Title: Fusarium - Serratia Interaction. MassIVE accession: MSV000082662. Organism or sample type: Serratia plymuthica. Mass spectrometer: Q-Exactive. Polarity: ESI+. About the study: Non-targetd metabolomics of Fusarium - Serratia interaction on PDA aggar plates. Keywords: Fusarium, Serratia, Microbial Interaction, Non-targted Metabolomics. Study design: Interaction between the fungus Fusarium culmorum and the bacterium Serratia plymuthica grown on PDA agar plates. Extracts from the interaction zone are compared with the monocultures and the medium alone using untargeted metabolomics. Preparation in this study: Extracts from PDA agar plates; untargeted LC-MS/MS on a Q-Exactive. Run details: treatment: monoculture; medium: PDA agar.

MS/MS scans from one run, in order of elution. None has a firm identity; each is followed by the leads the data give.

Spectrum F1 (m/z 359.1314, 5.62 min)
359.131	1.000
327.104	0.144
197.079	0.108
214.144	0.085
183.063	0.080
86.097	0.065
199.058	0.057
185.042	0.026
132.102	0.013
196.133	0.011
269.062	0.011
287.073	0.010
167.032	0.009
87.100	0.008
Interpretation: Mass differences fit CH4O to 327.104, C6H10O5 to 197.079. By mass alone: 86.097 C5H12N+. Commonly read as 86.097 (leucine or isoleucine immonium), though other structures fit.

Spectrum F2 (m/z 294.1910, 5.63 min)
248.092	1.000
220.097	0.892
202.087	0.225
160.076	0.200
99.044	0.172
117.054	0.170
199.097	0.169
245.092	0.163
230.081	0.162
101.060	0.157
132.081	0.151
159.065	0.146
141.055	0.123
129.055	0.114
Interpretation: The ion is C13H28NO6+. This scan alone may not settle the call. Some main peaks are unassigned, so the spectrum may be mixed.

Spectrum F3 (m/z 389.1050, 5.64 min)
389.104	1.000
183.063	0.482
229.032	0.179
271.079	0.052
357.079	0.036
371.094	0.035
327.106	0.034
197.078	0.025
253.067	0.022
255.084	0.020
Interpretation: Ion C14H22NaO11+, likely [M+Na]+ of C14H22O11; structure open.
Peak assignments: 389.104 C14H22NaO11+ (precursor); 371.094 C14H20NaO10+ (loss of H2O); 357.079 C13H18NaO10+ (loss of CH4O); 327.106 C13H20NaO8+ (loss of CH2O3); 271.079 C10H16NaO7+; 255.084 C10H16NaO6+; 253.067 C10H14NaO6+; 229.032 C7H10NaO7+; 197.078 C8H14NaO4+; 183.063 C7H12NaO4+

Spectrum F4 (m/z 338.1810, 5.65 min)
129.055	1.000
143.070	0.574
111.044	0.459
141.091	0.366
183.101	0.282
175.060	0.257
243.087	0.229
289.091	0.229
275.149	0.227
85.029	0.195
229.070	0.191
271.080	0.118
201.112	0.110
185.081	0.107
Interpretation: Ion C14H28NO8+, likely [M+NH4]+ of C14H24O8; structure open.
Peak assignments: 275.149 C13H23O6+ (loss of CH5NO2); 243.087 C11H15O6+ (loss of C3H13NO2); 201.112 C10H17O4+; 185.081 C9H13O4+; 183.101 C10H15O3+; 175.060 C7H11O5+; 143.070 C7H11O3+; 141.091 C8H13O2+; 129.055 C6H9O3+; 111.044 C6H7O2+; 85.029 C4H5O2+

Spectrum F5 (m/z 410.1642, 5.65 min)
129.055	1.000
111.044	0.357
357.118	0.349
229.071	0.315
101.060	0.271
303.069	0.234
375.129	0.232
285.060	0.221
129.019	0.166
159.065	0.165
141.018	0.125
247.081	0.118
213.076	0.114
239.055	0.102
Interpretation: Ion C16H28NO11+, likely [M+NH4]+ of C16H24O11; structure open.
Peak assignments: 375.129 C16H23O10+ (loss of H2O + NH3); 357.118 C16H21O9+ (loss of 2 H2O + NH3); 247.081 C10H15O7+; 229.071 C10H13O6+; 213.076 C10H13O5+; 159.065 C7H11O4+; 141.018 C6H5O4+; 129.055 C6H9O3+; 129.019 C5H5O4+; 111.044 C6H7O2+; 101.060 C5H9O2+

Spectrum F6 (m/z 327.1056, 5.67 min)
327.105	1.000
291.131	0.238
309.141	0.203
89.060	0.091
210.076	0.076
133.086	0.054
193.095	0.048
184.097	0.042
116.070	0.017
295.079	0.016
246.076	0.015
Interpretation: Ion formula probably C13H20NaO8+. This ion alone may not settle the call.

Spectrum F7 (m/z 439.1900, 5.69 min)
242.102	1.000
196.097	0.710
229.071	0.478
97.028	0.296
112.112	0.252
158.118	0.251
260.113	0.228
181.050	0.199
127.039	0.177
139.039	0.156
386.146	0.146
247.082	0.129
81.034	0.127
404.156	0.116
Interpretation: Ion formula probably C17H31N2O11+. This scan alone may not settle the call.
Peak assignments: 404.156 C17H26NO10+ (loss of H2O + NH3); 386.146 C17H24NO9+ (loss of 2 H2O + NH3); 260.113 C11H18NO6+; 247.082 C10H15O7+; 242.102 C11H16NO5+; 229.071 C10H13O6+; 196.097 C10H14NO3+; 181.050 C9H9O4+; 158.118 C8H16NO2+; 139.039 C7H7O3+; 127.039 C6H7O3+; 112.112 C7H14N+; 97.028 C5H5O2+; 81.034 C5H5O+

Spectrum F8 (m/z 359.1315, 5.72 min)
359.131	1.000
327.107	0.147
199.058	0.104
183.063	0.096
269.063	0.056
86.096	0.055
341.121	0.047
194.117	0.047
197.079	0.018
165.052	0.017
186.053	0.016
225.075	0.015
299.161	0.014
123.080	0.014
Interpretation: Mass differences fit H2O to 341.121, CH4O to 327.107, C6H10O5 to 197.079. By mass alone: 86.096 C5H12N+. Commonly read as 86.096 (leucine or isoleucine immonium), though other structures fit.

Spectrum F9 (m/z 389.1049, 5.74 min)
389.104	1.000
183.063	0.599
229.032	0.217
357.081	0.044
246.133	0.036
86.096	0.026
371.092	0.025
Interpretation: Ion C14H22NaO11+, likely [M+Na]+ of C14H22O11; structure open.
Peak assignments: 389.104 C14H22NaO11+ (precursor); 357.081 C13H18NaO10+ (loss of CH4O); 229.032 C7H10NaO7+; 183.063 C7H12NaO4+

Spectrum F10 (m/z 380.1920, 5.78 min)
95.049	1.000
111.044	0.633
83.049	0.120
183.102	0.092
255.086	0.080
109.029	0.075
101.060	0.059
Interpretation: Ranked ion formulas (unconfirmed): C16H30NO9+ (88% of fragment height). The first would be C16H26O9 as [M+NH4]+. Under C16H30NO9+: main product ions: 183.102 C10H15O3+, 111.044 C6H7O2+, 109.029 C6H5O2+, 101.060 C5H9O2+, 95.049 C6H7O+, 83.049 C5H7O+.

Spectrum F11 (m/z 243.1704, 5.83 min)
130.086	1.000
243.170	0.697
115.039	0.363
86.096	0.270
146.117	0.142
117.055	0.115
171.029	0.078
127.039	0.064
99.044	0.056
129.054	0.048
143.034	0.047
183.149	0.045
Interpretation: Ion C12H23N2O3+, likely [M+H]+ of C12H22N2O3; structure open. Class: Carboxylic acids and derivatives.
Peak assignments: 243.170 C12H23N2O3+ (precursor); 183.149 C10H19N2O+ (loss of C2H4O2); 146.117 C7H16NO2+ (loss of C5H7NO); 130.086 C6H12NO2+; 129.054 C6H9O3+; 127.039 C6H7O3+; 117.055 C5H9O3+; 115.039 C5H7O3+; 99.044 C5H7O2+; 86.096 C5H12N+

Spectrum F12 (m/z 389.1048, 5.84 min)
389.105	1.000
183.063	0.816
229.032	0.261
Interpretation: Ion C14H22NaO11+, likely [M+Na]+ of C14H22O11; structure open.
Peak assignments: 389.105 C14H22NaO11+ (precursor); 229.032 C7H10NaO7+; 183.063 C7H12NaO4+

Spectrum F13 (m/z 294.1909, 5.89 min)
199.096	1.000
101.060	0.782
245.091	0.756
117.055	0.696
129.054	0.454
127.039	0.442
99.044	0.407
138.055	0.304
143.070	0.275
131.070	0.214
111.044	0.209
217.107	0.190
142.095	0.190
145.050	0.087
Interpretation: Ion formula probably C13H28NO6+. This scan alone may not settle the call.
Peak assignments: 217.107 C10H17O5+ (loss of C3H11NO); 199.096 C10H15O4+ (loss of C3H13NO2); 145.050 C6H9O4+; 143.070 C7H11O3+; 131.070 C6H11O3+; 129.054 C6H9O3+; 127.039 C6H7O3+; 117.055 C5H9O3+; 111.044 C6H7O2+; 101.060 C5H9O2+; 99.044 C5H7O2+

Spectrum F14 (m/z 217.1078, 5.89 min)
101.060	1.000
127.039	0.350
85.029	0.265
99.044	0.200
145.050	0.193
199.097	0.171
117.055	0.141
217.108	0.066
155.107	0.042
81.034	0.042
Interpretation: Ion formula probably C10H17O5+.
Peak assignments: 217.108 C10H17O5+ (precursor); 199.097 C10H15O4+ (loss of H2O); 155.107 C9H15O2+ (loss of CH2O3); 145.050 C6H9O4+ (loss of C4H8O); 127.039 C6H7O3+ (loss of C4H10O2); 117.055 C5H9O3+; 101.060 C5H9O2+; 99.044 C5H7O2+; 85.029 C4H5O2+; 81.034 C5H5O+

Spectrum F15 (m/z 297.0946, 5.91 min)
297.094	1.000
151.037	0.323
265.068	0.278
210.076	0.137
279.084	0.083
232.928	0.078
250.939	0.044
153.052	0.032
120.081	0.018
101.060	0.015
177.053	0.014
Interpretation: Ion formula probably C12H18NaO7+.
Peak assignments: 297.094 C12H18NaO7+ (precursor); 279.084 C12H16NaO6+ (loss of H2O); 265.068 C11H14NaO6+ (loss of CH4O); 177.053 C8H10NaO3+; 153.052 C6H10NaO3+; 151.037 C6H8NaO3+; 101.060 C5H9O2+

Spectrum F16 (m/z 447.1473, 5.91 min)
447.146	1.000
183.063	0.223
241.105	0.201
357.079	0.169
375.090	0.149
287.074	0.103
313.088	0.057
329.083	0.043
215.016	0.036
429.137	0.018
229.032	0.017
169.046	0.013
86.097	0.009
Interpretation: Ranked ion formulas (unconfirmed): C17H28NaO12+ (89% of fragment height). The first would be C17H28O12 as [M+Na]+. Under C17H28NaO12+: fragment formulas: 429.137 C17H26NaO11+, 375.090 C13H20NaO11+, 357.079 C13H18NaO10+, 329.083 C12H18NaO9+, 313.088 C12H18NaO8+, 287.074 C10H16NaO8+, 241.105 C10H18NaO5+, 229.032 C7H10NaO7+, 215.016 C6H8NaO7+, 183.063 C7H12NaO4+, 169.046 C6H10NaO4+.

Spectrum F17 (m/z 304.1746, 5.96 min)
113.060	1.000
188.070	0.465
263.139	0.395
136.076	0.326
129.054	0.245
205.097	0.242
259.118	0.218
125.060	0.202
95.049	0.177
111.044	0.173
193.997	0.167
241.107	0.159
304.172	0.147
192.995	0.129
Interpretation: Ion formula probably C14H26NO6+. This scan alone may not settle the call.
Peak assignments: 259.118 C12H19O6+ (loss of C2H7N); 241.107 C12H17O5+ (loss of C2H9NO); 188.070 C11H10NO2+; 129.054 C6H9O3+; 125.060 C7H9O2+; 113.060 C6H9O2+; 111.044 C6H7O2+; 95.049 C6H7O+

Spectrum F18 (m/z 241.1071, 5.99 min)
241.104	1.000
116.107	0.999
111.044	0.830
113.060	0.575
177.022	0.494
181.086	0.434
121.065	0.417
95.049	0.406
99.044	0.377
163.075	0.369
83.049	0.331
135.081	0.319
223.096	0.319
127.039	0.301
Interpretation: Mass differences fit H2O to 223.096, C2H4O2 to 181.086, C6H10O4 to 95.049. By mass alone: 135.081 C9H11O+, 127.039 C6H7O3+, 121.065 C8H9O+, 99.044 C5H7O2+, 95.049 C6H7O+, 83.049 C5H7O+.

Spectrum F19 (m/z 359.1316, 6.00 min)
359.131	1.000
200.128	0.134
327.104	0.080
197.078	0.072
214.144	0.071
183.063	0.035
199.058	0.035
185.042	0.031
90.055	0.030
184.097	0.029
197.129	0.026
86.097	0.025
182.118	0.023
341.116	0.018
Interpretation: Mass differences fit CH4O to 327.104, C6H10O5 to 197.078. By mass alone: 90.055 C3H8NO2+, 86.097 C5H12N+. Commonly read as 86.097 (leucine or isoleucine immonium), though other structures fit.

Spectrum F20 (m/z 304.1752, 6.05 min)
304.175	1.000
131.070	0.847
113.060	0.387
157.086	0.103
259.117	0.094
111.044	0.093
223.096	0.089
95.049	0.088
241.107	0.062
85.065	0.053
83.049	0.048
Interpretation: Ion C14H26NO6+, likely [M+NH4]+ of C14H22O6; structure open.
Peak assignments: 304.175 C14H26NO6+ (precursor); 259.117 C12H19O6+ (loss of C2H7N); 241.107 C12H17O5+ (loss of C2H9NO); 223.096 C12H15O4+ (loss of C2H11NO2); 157.086 C8H13O3+; 131.070 C6H11O3+; 113.060 C6H9O2+; 111.044 C6H7O2+; 95.049 C6H7O+; 85.065 C5H9O+; 83.049 C5H7O+

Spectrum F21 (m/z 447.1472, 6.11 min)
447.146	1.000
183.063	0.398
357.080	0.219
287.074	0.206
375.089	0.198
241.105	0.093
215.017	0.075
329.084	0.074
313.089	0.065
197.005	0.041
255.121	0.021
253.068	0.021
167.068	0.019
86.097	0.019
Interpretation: Unknown.

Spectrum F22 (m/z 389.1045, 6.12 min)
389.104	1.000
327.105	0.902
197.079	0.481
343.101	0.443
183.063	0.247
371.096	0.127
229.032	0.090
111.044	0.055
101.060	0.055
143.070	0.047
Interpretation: Ion C14H22NaO11+, likely [M+Na]+ of C14H22O11; structure open. This scan alone may not settle the call.
Peak assignments: 389.104 C14H22NaO11+ (precursor); 371.096 C14H20NaO10+ (loss of H2O); 343.101 C13H20NaO9+ (loss of CH2O2); 327.105 C13H20NaO8+ (loss of CH2O3); 229.032 C7H10NaO7+; 197.079 C8H14NaO4+; 183.063 C7H12NaO4+; 143.070 C7H11O3+; 111.044 C6H7O2+; 101.060 C5H9O2+

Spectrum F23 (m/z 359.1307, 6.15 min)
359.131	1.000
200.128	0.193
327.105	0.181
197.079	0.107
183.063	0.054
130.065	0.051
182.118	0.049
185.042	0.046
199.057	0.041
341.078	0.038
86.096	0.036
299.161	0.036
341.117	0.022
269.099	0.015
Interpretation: Mass differences fit CH4O to 327.105, C6H10O5 to 197.079. By mass alone: 130.065 C9H8N+, 86.096 C5H12N+. Commonly read as 130.065 (indole methylene), 86.096 (leucine or isoleucine immonium), though other structures fit.

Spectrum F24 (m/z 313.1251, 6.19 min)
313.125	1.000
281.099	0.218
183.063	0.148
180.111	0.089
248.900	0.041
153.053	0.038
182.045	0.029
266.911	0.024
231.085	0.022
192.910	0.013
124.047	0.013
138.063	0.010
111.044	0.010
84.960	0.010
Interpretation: Mass differences fit CH4O to 281.099.

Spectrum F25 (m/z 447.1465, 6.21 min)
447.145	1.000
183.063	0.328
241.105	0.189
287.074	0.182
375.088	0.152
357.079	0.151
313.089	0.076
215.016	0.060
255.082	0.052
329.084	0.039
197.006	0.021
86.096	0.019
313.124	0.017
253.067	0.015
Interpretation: By mass alone: 86.096 C5H12N+.

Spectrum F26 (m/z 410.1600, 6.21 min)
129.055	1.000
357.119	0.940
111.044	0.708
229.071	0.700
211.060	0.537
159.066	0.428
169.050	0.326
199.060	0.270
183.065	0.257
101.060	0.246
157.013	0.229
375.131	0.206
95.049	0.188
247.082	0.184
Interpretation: By mass alone: 101.060 C5H9O2+.

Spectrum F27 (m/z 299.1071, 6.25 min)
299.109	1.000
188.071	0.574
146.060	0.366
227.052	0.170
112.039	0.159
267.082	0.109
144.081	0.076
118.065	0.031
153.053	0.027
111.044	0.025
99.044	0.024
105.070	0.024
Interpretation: By mass alone: 144.081 C10H10N+, 118.065 C8H8N+, 112.039 C5H6NO2+.

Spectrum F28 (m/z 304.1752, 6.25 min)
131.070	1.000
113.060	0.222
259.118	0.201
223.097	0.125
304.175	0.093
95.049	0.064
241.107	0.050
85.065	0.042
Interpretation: Ion C14H26NO6+, likely [M+NH4]+ of C14H22O6; structure open.
Peak assignments: 304.175 C14H26NO6+ (precursor); 259.118 C12H19O6+ (loss of C2H7N); 241.107 C12H17O5+ (loss of C2H9NO); 223.097 C12H15O4+ (loss of C2H11NO2); 131.070 C6H11O3+; 113.060 C6H9O2+; 95.049 C6H7O+; 85.065 C5H9O+

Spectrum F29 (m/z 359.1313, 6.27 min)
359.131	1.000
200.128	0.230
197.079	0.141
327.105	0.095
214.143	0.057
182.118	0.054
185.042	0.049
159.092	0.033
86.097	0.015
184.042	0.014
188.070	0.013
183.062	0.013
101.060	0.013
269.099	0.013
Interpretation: Mass differences fit CH4O to 327.105, C6H10O5 to 197.079. By mass alone: 159.092 C10H11N2+, 101.060 C5H9O2+, 86.097 C5H12N+. Ranked ion formulas (unconfirmed): C12H19N6O7+ (88% of fragment height).
